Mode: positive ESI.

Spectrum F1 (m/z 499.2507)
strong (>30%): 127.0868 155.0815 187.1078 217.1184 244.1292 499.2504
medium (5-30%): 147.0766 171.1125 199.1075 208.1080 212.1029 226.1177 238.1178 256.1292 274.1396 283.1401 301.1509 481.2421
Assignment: Candidate ion formulas, none certain: C21H35N6O8+ (100% of fragment height). Fragments with one fitting formula: 155.0815 C7H11N2O2+, 147.0766 C5H11N2O3+, 127.0868 C6H11N2O+. Retention 52 s.

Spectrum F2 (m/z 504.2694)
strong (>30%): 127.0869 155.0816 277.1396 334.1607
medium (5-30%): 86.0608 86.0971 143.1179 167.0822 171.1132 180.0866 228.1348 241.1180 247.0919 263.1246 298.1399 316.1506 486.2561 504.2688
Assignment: Candidate ion formulas, none certain: C26H38N3O7+ (82% of fragment height). Fragments with one fitting formula: 171.1132 C8H15N2O2+, 167.0822 C8H11N2O2+, 155.0816 C7H11N2O2+, 143.1179 C7H15N2O+, 127.0869 C6H11N2O+. Retention 52 s.

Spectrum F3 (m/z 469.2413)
strong (>30%): 127.0868 [C6H11N2O+] 155.0816 [C7H11N2O2+] 187.1078 [C8H15N2O3+] 244.1292 [C10H18N3O4+] 469.2408 [C20H33N6O7+ precursor]
medium (5-30%): 86.0606 [C4H8NO+] 169.0978 [C8H13N2O2+] 208.1086 [C10H14N3O2+] 212.1028 [C9H14N3O3+] 226.1186 [C10H16N3O3+] 238.1190 [C11H16N3O3+] 255.1459 [C11H19N4O3+] 283.1405 [C12H19N4O4+] 451.2292 [C20H31N6O6+ (H2O lost)]
weak (<5%): 139.0869 141.1022 [C7H13N2O+] 227.1030 [C10H15N2O4+] 412.2212
Assignment: Tentatively CC(NC(=O)C1CCCN1C(=O)CNC(=O)C(C)NC(=O)C1CCCN1C(=O)CN)C(=O)O or a related isomer (C20H32N6O7, [M+H]+). Retention 53 s.
Candidates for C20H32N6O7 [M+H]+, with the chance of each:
  CC(NC(=O)C1CCCN1C(=O)CNC(=O)C(C)NC(=O)C1CCCN1C(=O)CN)C(=O)O, p=0.66
  none of these, p=0.34

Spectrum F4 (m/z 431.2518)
strong (>30%): 183.1493 [C10H19N2O+] 217.1183 [C9H17N2O4+] 221.1132 [C8H17N2O5+]
medium (5-30%): 84.0450 [C4H6NO+] 86.0970 [C5H12N+] 101.0714 [C4H9N2O+] 142.1226 [C8H16NO+] 186.0760 [C8H12NO4+] 187.1440 [C9H19N2O2+] 199.1073 [C9H15N2O3+] 203.1026 [C8H15N2O4+] 204.0870 [C8H14NO5+] 211.1443 [C11H19N2O2+] 316.1869 [C14H26N3O5+] 413.2396 [C19H33N4O6+ (H2O lost)] 431.2506 [C19H35N4O7+ precursor]
weak (<5%): 127.0866 [C6H11N2O+] 215.1389 [C10H19N2O3+]
Assignment: Tentative composition C19H35N4O7+. A better scan would help confirm this. Retention 53 s.

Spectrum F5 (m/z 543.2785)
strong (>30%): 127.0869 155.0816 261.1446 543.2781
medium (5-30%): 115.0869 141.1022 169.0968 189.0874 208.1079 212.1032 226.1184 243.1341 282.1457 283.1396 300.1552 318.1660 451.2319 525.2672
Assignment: Fragments with one fitting formula: 155.0816 C7H11N2O2+, 141.1022 C7H13N2O+, 127.0869 C6H11N2O+, 115.0869 C5H11N2O+. Retention 54 s.

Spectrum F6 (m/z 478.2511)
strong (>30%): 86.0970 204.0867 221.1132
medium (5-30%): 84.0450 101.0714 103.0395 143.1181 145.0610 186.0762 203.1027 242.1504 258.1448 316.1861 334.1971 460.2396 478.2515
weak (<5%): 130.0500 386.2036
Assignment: Candidate ion formulas, none certain: C19H36N5O9+ (93% of fragment height). Fragments with one fitting formula: 145.0610 C5H9N2O3+, 143.1181 C7H15N2O+, 103.0395 C4H7O3+, 101.0714 C4H9N2O+, 86.0970 C5H12N+, 84.0450 C4H6NO+. Retention 56 s.

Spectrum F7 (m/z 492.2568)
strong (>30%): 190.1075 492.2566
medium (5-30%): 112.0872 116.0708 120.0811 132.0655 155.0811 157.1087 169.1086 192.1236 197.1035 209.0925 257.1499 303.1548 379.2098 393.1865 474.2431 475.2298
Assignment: Candidate ion formulas, none certain: C22H34N7O6+ (86% of fragment height). Neutral losses: NH3 to 475.2298. Fragments with one fitting formula: 169.1086 C7H13N4O+, 157.1087 C6H13N4O+, 132.0655 C5H10NO3+, 120.0811 C8H10N+, 116.0708 C5H10NO2+, 112.0872 C5H10N3+. Retention 56 s.

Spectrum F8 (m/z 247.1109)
strong (>30%): 104.0532 [C4H10NS+] 116.0709 [C5H10NO2+]
medium (5-30%): 199.1077 [C9H15N2O3+ (CH4S lost)] 247.1109 [C10H19N2O3S+ precursor]
weak (<5%): 120.0810 161.9976 182.0814
Assignment: [M+H]+ of C10H18N2O3S; probably Methionylproline, CSCCC(N)C(=O)N1CCCC1C(=O)O or a near isomer. Retention 57 s.
Candidates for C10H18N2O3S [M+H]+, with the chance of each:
  Methionylproline, CSCCC(N)C(=O)N1CCCC1C(=O)O, p=0.77
  none of these, p=0.23

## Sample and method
Sample origin: Pseudomonas sp.
Mass spectrometer: Q-Exactive
Run details: strain: SVMP4
Title: Non-targted MS/MS Natural Product Screening of Pseudomonas strains
Tags: Natural Product Discovery, Pseudomonas, MS/MS
